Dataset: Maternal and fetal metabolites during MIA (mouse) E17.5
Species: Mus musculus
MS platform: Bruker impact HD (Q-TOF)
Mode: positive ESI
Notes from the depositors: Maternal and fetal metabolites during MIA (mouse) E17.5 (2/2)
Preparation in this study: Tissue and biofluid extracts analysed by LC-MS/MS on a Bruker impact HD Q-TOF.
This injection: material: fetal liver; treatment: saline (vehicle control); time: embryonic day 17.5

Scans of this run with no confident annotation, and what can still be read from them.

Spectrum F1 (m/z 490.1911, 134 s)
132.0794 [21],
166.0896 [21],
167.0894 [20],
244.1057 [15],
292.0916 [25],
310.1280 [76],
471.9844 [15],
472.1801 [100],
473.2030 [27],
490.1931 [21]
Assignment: Losses from the precursor: H2O to 472.1801, C6H12O6 to 310.1280. Ranked ion formulas (unconfirmed): C23H33NNaO7S+, score 0.15. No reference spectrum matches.

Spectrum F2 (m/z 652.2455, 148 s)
244.1008 [16],
264.1215 [19],
292.1189 [24] (C15H18NO5+),
293.1200 [17],
310.1307 [100] (C15H20NO6+),
311.1290 [18] (C19H19O4+),
472.1812 [47] (C21H30NO11+),
634.2264 [66],
635.2382 [21],
652.2410 [20] (C27H42NO17+ precursor)
Assignment: Ion formula probably C27H42NO17+.

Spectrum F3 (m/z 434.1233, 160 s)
127.0383 [15] (C6H7O3+),
130.0481 [18],
177.0337 [14],
184.0412 [19],
185.0291 [29] (C4H9O8+),
231.0436 [13] (C8H11N2O4S+),
287.0736 [40],
305.0784 [64] (C14H13N2O6+),
359.0948 [13] (C13H17N3O9+•),
434.1272 [100] (C16H24N3O9S+ precursor)
Assignment: Ion formula probably C16H24N3O9S+.

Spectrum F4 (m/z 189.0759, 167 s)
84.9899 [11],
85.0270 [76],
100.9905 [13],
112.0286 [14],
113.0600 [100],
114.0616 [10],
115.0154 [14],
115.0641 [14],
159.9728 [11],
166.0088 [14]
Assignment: Likely formula C8H12O5 ([M+H]+, ion C8H13O5+).

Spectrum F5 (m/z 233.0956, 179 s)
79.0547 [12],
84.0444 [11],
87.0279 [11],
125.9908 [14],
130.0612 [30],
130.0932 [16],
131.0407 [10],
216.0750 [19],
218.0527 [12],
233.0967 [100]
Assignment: Ion formula probably C9H17N2O3S+. A better scan would help confirm this.

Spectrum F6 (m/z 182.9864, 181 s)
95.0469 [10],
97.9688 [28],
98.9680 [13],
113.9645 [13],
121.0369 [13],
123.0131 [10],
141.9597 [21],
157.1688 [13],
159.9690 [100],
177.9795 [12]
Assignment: Reads as inorganic or metal-containing ion.

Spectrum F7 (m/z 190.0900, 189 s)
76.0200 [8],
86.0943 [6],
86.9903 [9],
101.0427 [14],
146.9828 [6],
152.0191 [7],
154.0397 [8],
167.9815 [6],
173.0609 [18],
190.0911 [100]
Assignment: Likely formula C8H15NO2S ([M+H]+, ion C8H16NO2S+).

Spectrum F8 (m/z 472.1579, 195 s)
116.0371 [9],
127.0398 [9] (C6H7O3+),
140.0712 [10] (C7H10NO2+),
145.0511 [14],
178.0717 [100],
179.0789 [10],
274.0753 [9],
297.1043 [9],
373.0501 [9],
472.1600 [90] (C20H22N7O7+ precursor)
Assignment: Ion formula probably C20H22N7O7+. Likely class: Carboxylic acids and derivatives.
Ranked candidates for C20H21N7O7 [M+H]+: 10-Formyldihydrofolate, Nc1nc2c(c(=O)[nH]1)N=C(CN(C=O)c1ccc(C(=O)NC(CCC(=O)O)C(=O)O)cc1)CN2, p=0.46; Nc1nc2c(c(=O)[nH]1)N1C(=O)N(c3ccc(C(=O)NC(CCC(=O)O)C(=O)O)cc3)CC1CN2, p=0.04; other, p=0.50

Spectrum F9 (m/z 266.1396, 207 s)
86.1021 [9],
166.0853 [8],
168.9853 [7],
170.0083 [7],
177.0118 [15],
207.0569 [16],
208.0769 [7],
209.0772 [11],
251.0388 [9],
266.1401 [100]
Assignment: Ion formula probably C14H20NO4+. A better scan would help confirm this.

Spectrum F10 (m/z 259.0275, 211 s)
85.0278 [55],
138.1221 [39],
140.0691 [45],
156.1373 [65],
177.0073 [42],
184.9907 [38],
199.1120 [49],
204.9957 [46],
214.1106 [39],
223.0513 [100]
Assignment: Losses from the precursor: HCl to 223.0513, 3 H2O to 204.9957. No formula scored well. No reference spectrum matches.

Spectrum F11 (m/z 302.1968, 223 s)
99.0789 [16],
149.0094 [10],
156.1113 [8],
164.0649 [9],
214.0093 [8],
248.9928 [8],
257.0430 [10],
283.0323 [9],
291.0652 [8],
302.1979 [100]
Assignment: Ion formula C15H28NO5+; adduct and structure open. A better scan would help confirm this.

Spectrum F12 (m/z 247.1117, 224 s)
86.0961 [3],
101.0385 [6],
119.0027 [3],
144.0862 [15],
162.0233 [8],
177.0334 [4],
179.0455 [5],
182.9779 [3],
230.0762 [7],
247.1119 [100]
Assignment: Ion formula probably C10H19N2O3S+. A better scan would help confirm this.

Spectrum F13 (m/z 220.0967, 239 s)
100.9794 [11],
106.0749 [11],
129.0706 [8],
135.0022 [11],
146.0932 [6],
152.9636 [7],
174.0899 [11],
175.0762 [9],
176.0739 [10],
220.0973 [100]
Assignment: Ion formula C12H14NO3+; adduct and structure open.

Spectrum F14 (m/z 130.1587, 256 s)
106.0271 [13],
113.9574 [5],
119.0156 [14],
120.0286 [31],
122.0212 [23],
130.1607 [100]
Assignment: Ion formula probably C8H20N+.

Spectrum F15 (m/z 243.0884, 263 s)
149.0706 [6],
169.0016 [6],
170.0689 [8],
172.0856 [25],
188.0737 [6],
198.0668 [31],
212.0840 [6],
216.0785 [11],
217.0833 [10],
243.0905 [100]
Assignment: Losses from the precursor: HCN to 216.0785, CH3NO to 198.0668. No formula scored well. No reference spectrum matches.

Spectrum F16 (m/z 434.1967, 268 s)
99.0811 [32] (C6H11O+),
159.0819 [100] (C11H11O+),
162.0238 [34] (C8H6N2S+•),
179.0440 [22],
202.1288 [40],
287.1468 [31],
305.1610 [22] (C14H25O7+),
306.1631 [27] (C16H24N3OS+),
359.1636 [26] (C16H27N2O5S+ (loss of C2H5NO2)),
434.1931 [57] (C18H32N3O7S+ precursor)
Assignment: Likely formula C18H31N3O7S ([M+H]+, ion C18H32N3O7S+). Likely class: Carboxylic acids and derivatives. A better scan would help confirm this.
Ranked candidates for C18H31N3O7S [M+H]+: CCCCCC(=O)CCSCC(NC(=O)CCC(N)C(=O)O)C(=O)NCC(=O)O (in silico), p=0.15; other, p=0.85

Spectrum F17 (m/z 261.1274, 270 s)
76.0171 [2],
100.1114 [3] (C6H14N+),
112.0376 [4],
131.0011 [3],
141.0727 [4] (C8H13S+),
158.1003 [19] (C8H16NS+),
159.1021 [2],
240.0458 [2],
244.1015 [8] (C11H18NO3S+ (loss of NH3)),
261.1281 [100] (C11H21N2O3S+ precursor)
Assignment: Likely formula C11H20N2O3S ([M+H]+, ion C11H21N2O3S+).

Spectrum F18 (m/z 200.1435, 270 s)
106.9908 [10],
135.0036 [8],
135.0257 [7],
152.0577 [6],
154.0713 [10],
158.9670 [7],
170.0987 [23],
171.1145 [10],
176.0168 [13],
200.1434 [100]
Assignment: Ion formula probably C14H18N+. A better scan would help confirm this.

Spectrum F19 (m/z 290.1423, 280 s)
132.0104 [5],
154.1235 [4] (C9H16NO+),
169.0687 [4] (C9H13OS+),
173.1146 [4],
184.1198 [3],
212.1103 [13] (C11H18NOS+ (loss of C2H6O3)),
230.1210 [4] (C11H20NO2S+ (loss of C2H4O2)),
244.1349 [4],
273.1178 [13] (C13H21O4S+ (loss of NH3)),
290.1424 [100] (C13H24NO4S+ precursor)
Assignment: Ion formula probably C13H24NO4S+.

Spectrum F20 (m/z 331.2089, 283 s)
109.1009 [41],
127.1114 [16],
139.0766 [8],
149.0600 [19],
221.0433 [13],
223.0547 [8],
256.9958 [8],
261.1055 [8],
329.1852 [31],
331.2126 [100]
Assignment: Low-mass fragments fit 109.1009 C8H13+. No formula scored well. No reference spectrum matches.

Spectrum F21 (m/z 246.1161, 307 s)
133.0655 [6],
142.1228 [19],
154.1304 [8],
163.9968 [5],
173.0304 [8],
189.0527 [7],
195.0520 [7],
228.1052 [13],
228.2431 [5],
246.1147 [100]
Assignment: Ion formula C11H20NO3S+; adduct and structure open. A better scan would help confirm this.

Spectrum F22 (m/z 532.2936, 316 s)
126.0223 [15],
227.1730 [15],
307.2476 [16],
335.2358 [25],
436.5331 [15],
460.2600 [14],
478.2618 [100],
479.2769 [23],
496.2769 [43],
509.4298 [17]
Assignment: Ion formula probably C26H46NO8S+.

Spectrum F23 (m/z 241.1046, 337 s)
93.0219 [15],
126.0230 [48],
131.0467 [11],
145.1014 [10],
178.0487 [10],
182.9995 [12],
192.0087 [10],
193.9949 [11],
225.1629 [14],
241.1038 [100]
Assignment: No formula scored well. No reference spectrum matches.

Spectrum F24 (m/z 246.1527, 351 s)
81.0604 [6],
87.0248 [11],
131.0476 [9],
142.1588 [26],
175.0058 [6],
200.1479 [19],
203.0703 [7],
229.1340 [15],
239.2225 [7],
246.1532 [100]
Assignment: Ion formula probably C12H24NO2S+. A better scan would help confirm this.

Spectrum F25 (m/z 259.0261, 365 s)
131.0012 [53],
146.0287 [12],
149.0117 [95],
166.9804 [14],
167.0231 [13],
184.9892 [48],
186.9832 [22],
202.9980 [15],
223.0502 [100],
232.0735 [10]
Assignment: Reads as metal adduct ion.

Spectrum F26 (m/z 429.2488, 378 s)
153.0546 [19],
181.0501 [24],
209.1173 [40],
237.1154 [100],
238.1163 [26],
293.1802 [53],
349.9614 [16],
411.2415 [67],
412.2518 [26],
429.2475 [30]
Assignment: Ranked ion formulas (unconfirmed): C23H33N4O4+, score 0.29. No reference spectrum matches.

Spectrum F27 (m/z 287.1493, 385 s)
113.0593 [100] (C6H9O2+),
115.0409 [13],
133.0715 [10],
135.0810 [12] (C9H11O+),
202.9979 [10],
211.9581 [9],
221.9735 [12],
246.0728 [10],
265.0147 [12],
267.3018 [10]
Assignment: Ion formula probably C14H23O6+. This ion alone may not settle the call.

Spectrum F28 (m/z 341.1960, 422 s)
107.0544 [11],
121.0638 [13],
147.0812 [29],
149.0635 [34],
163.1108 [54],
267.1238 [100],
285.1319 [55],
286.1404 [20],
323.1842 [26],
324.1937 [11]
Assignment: Losses from the precursor: H2O to 323.1842, C4H8 to 285.1319. No formula scored well. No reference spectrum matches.

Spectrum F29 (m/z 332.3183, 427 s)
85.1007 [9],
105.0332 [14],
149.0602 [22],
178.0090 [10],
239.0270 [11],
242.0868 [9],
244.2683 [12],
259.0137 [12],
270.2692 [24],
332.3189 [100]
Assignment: Ion formula probably C19H42NO3+. A better scan would help confirm this.

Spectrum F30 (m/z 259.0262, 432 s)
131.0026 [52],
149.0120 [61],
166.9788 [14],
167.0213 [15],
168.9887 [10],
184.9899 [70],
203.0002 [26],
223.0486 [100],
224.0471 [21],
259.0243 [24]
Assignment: Reads as metal adduct ion.

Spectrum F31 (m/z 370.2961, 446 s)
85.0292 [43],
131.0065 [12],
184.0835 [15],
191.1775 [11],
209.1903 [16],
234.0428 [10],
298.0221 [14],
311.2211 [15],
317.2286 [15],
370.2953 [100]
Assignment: Ion formula C21H40NO4+; adduct and structure open.

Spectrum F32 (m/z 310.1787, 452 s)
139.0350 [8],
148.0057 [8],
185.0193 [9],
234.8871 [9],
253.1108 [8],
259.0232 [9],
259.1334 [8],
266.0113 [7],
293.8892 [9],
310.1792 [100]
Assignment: Ion formula C18H25NNaO2+; adduct and structure open. This ion alone may not settle the call.

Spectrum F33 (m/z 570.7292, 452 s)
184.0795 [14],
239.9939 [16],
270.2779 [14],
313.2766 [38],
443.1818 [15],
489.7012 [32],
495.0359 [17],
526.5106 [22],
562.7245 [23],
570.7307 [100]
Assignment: No formula scored well. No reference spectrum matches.

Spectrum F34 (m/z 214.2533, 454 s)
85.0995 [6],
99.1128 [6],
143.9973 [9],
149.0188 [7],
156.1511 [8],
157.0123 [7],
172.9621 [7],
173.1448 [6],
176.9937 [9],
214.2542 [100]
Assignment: Ion formula probably C14H32N+.
